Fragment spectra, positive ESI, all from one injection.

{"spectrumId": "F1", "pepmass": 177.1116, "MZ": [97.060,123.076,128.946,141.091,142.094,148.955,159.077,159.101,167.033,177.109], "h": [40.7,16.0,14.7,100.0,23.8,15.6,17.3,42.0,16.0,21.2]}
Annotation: Best ion formula, uncertain: C8H17O4+. It comes off at 1.0 min.

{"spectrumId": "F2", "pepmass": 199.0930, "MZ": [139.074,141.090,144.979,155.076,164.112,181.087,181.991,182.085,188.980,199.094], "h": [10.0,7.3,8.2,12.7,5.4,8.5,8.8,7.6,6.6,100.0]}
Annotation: Composition C8H16NaO4+; not identified further. This ion alone may not settle the call. It comes off at 1.0 min.

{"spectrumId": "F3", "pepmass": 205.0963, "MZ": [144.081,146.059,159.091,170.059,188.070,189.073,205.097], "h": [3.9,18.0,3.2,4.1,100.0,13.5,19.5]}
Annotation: [M+H]+ of C11H12N2O2, probably Tryptophan, NC(Cc1c[nH]c2ccccc12)C(=O)O. Likely class: Indoles and derivatives. It comes off at 1.2 min.
Structure candidates for C11H12N2O2 [M+H]+, most likely first: Tryptophan, NC(Cc1c[nH]c2ccccc12)C(=O)O: 0.84; other: 0.16
Peak formulas, by exact mass: 146.059 C9H8NO+ (loss of C2H5NO); 170.059 C11H8NO+ (loss of H2O + NH3); 188.070 C11H10NO2+ (loss of NH3); 205.097 C11H13N2O2+ precursor

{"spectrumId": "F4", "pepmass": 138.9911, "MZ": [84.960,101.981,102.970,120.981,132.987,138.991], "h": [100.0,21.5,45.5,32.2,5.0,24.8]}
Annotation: Likely calcium adduct ion: CaCH7O5+. It comes off at 1.2 min.

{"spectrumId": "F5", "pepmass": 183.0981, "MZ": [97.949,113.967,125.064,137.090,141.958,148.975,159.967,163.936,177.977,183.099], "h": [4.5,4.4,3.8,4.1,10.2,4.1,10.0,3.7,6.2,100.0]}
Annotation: Reads as inorganic or metal-containing ion. A better scan would help confirm this. It comes off at 1.3 min.

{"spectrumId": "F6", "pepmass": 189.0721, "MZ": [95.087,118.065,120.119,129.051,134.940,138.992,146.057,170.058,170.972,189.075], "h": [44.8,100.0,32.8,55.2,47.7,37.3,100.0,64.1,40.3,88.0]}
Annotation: Mass differences fit C2H4O2 to 129.051. Low-mass fragments fit 95.087 C7H11+. No formula scored well. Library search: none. It comes off at 1.3 min.

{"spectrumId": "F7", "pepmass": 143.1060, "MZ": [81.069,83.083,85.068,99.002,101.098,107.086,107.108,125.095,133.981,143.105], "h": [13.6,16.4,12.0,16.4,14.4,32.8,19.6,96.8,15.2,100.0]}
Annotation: Composition C8H15O2+; not identified further. A better scan would help confirm this. It comes off at 1.3 min.
Peak formulas, by exact mass: 81.069 C6H9+ (loss of C2H6O2); 101.098 C6H13O+ (loss of C2H2O); 107.086 C8H11+ (loss of 2 H2O); 125.095 C8H13O+ (loss of H2O); 143.105 C8H15O2+ precursor

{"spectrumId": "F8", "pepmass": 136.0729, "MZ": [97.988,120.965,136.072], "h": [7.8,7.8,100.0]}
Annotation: Best ion formula, uncertain: C6H11NNaO+. A better scan would help confirm this. It comes off at 1.4 min.

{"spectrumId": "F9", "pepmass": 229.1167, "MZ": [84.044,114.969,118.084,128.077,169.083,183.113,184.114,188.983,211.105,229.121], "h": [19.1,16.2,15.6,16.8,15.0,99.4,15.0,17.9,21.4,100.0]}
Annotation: Best ion formula, uncertain: C10H17N2O4+. It comes off at 1.4 min.

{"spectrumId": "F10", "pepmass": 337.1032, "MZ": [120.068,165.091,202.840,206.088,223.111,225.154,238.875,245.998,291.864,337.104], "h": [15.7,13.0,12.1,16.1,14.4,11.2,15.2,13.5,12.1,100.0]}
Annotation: Composition C18H18NaO5+; not identified further. This ion alone may not settle the call. It comes off at 1.5 min.

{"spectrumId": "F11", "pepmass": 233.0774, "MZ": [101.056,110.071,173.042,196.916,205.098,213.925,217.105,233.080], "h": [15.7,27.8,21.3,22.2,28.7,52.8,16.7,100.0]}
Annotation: Best ion formula, uncertain: C11H14NaO4+. A better scan would help confirm this. It comes off at 1.5 min.

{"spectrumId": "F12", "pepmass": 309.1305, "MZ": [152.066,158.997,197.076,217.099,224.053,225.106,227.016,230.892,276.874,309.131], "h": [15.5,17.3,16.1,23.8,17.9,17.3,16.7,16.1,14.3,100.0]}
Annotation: Best ion formula, uncertain: C14H22NaO6+. This ion alone may not settle the call. Some main peaks are unassigned, so the spectrum may be mixed. It comes off at 1.6 min.

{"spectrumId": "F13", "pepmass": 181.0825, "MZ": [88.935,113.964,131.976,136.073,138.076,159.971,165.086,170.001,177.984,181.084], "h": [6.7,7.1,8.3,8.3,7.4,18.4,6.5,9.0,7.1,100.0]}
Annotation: Reads as inorganic or metal-containing ion. A better scan would help confirm this. It comes off at 1.6 min.

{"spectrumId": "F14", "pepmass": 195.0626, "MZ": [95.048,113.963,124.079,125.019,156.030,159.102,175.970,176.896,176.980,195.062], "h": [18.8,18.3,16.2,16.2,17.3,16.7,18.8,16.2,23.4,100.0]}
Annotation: Best ion formula, uncertain: C8H12NaO4+. A better scan would help confirm this. Some main peaks are unassigned, so the spectrum may be mixed. It comes off at 1.7 min.

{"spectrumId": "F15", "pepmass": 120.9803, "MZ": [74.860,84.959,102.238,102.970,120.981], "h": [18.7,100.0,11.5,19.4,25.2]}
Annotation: Reads as inorganic or metal-containing ion. A better scan would help confirm this. It comes off at 1.8 min.

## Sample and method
Sample origin: Homo sapiens
MS platform: maXis
Sample metadata: material: skin swab, lower back; time: Week 5; clinical group: healthy; method: reverse phase C18, positive ESI, Maxis Impact II
Dataset: Lululemon clothes study
Accession: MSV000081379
